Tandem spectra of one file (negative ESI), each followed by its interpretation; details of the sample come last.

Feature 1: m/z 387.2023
387.2025 347 = precursor
143.0719 254 = C7H11O3-
141.0166 256
109.9365 145
105.9540 150
99.0454 164 = C5H7O2-
59.0137 999 = C2H3O2-
Tentative composition C19H31O8-. The spectrum may be mixed. Retention time: 767 s. CE 30.

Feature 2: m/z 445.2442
445.2471 282 = precursor
351.0102 162
113.0612 209 = C6H9O2-
102.9008 163
97.0663 178 = C6H9O-
59.0138 999 = C2H3O2-
Tentative composition C22H37O9-. The spectrum may be mixed. Retention time: 767 s. CE 30.

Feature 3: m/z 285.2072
285.2070 999 = precursor
122.8605 207
87.0090 189 = C3H3O3- loss of C13H26O
59.0139 817 = C2H3O2-
C16H29O4-; most likely C16H30O4 as [M-H]-. No structure assigned. The spectrum may be mixed. Retention time: 768 s. CE 30.

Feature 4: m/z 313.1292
313.1269 228 = precursor
97.0651 180 = C6H9O-
91.0221 418
87.0087 474 = C3H3O3-
80.9416 169
60.0178 170
59.0139 999 = C2H3O2-
55.0505 206
Tentative composition C15H21O7-. A better scan would help confirm this. The spectrum may be mixed. Retention time: 766 s. CE 30.

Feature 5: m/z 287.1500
227.9742 134
203.9731 67
185.9623 61
87.0088 86 = C3H3O3-
73.0299 43 = C3H5O2-
59.0138 999 = C2H3O2-
Tentative composition C14H23O6-. The spectrum may be mixed. Retention time: 765 s. CE 30.

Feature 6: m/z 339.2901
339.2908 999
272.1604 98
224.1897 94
Tentative composition C21H39O3-. A better scan would help confirm this. The spectrum may be mixed. Retention time: 766 s. CE 30.

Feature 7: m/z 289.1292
289.1309 95 = precursor
228.9743 74
113.0607 79 = C6H9O2- loss of C7H12O5
97.0661 71 = C6H9O- loss of C7H12O6
60.0173 80
59.0138 999 = C2H3O2-
Tentative composition C13H21O7-. The spectrum may be mixed. Retention time: 766 s. CE 30.

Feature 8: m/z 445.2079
298.2605 210
97.0654 201 = C6H9O-
87.0092 261 = C3H3O3-
59.0916 168
59.0139 999 = C2H3O2-
57.0343 286 = C3H5O-
Tentative composition C21H33O10-. The spectrum may be mixed. Retention time: 765 s. CE 30.

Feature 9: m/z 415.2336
415.2390 159
394.4675 127
239.0962 141
203.7723 120
87.0088 218 = C3H3O3-
59.0138 999 = C2H3O2-
Tentative composition C21H35O8-. The spectrum may be mixed. Retention time: 767 s. CE 30.

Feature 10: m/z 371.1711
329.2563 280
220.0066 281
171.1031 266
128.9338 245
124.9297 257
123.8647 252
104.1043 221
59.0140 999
The ion is C18H27O8-. A better scan would help confirm this. Some main peaks are unassigned, so the spectrum may be mixed. The spectrum may be mixed. Retention time: 768 s. CE 30.

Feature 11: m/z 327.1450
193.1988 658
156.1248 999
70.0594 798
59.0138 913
The ion is C16H23O7-. A better scan would help confirm this. The spectrum may be mixed. Retention time: 768 s. CE 30.

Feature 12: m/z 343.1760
195.1609 206
105.9100 229
102.1249 210
87.0085 258 = C3H3O3-
64.0569 271
59.0138 999 = C2H3O2-
Tentative composition C17H27O7-. The spectrum may be mixed. Retention time: 768 s. CE 30.

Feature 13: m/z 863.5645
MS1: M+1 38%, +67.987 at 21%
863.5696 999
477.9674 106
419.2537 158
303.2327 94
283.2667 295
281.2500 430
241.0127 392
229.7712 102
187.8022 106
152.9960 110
The ion is C45H84O13P-. Retention time: 766 s. CE 30.

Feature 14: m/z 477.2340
152.9830 183
131.9961 215
113.0611 251 = C6H9O2-
59.0137 999 = C2H3O2-
57.0346 232 = C3H5O-
Tentative composition C22H37O11-. A better scan would help confirm this. The spectrum may be mixed. Retention time: 766 s. CE 30.

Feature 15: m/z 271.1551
271.1570 563 = precursor
202.7767 395
183.1039 446
116.1134 422
87.0088 999 = C3H3O3- loss of C11H20O2
59.0139 767 = C2H3O2-
Tentative composition C14H23O5-. The spectrum may be mixed. Retention time: 765 s. CE 30.

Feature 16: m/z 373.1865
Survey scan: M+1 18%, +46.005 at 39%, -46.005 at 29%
207.0042 120
143.0724 113
127.1368 133
87.0089 177 = C3H3O3-
69.9405 110
59.0138 999 = C2H3O2-
The ion is C18H29O8-. A better scan would help confirm this. Retention time: 766 s. CE 30.

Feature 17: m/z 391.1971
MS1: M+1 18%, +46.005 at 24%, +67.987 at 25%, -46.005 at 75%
304.0770 183
179.0667 203
118.8873 203
59.0139 999 = C2H3O2-
Tentative composition C18H31O9-. Retention time: 768 s. CE 30.

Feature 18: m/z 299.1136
299.1141 465 = precursor
240.1561 386
217.0043 805
87.0088 742 = C3H3O3-
73.0292 344 = C3H5O2-
59.0141 999 = C2H3O2-
50.9279 367
Tentative composition C14H19O7-. The spectrum may be mixed. Retention time: 767 s. CE 30.

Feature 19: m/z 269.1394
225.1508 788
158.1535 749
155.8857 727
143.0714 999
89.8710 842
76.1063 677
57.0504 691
Tentative composition C14H21O5-. The spectrum may be mixed. Retention time: 767 s. CE 30.

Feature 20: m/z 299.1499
299.1500 999 = precursor
217.0044 936
113.0611 351 = C6H9O2- loss of C9H14O4
99.0444 348 = C5H7O2-
87.0087 778 = C3H3O3-
59.0140 996 = C2H3O2-
Tentative composition C15H23O6-. The spectrum may be mixed. Retention time: 766 s. CE 30.

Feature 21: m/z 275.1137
159.0667 365 = C7H11O4- loss of C5H8O3
148.0838 346
143.0720 700 = C7H11O3- loss of C5H8O4
99.0456 373 = C5H7O2- loss of C7H12O5
71.9278 402
59.0140 999 = C2H3O2-
The ion is C12H19O7-. A better scan would help confirm this. The spectrum may be mixed. Retention time: 768 s. CE 30.

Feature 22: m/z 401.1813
265.7457 190
152.9696 199
87.0091 216 = C3H3O3-
86.9229 227
59.0139 999 = C2H3O2-
Tentative composition C19H29O9-. The spectrum may be mixed. Retention time: 765 s. CE 30.

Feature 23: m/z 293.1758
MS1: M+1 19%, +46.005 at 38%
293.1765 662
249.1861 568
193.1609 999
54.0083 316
The ion is C17H25O4-. A better scan would help confirm this. Retention time: 765 s. CE 30.

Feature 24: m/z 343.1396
338.9496 223
251.2232 243
171.8075 240
116.0473 217
59.0140 999 = C2H3O2-
Tentative composition C16H23O8-. The spectrum may be mixed. Retention time: 767 s. CE 30.

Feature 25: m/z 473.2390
434.8835 203
402.2899 212
87.0090 341 = C3H3O3-
73.0654 238 = C4H9O-
71.9678 209
59.0138 999 = C2H3O2-
57.0344 249 = C3H5O-
Tentative composition C23H37O10-. A better scan would help confirm this. The spectrum may be mixed. Retention time: 768 s. CE 30.

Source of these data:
Organism or sample type: Caenorhabditis elegans
Mass spectrometer: Thermo Orbitrap ID-X Tribrid
Preparation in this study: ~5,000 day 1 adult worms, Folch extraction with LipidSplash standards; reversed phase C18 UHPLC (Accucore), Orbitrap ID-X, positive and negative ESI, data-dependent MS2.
Genotype: osm-8(dr170) mutant
Material: whole worms (day 1 adults)
Method: negative mode lipidomics, C18
Time: day 1 adult
Medium: NGM plates with OP50, 51 mM NaCl
Study: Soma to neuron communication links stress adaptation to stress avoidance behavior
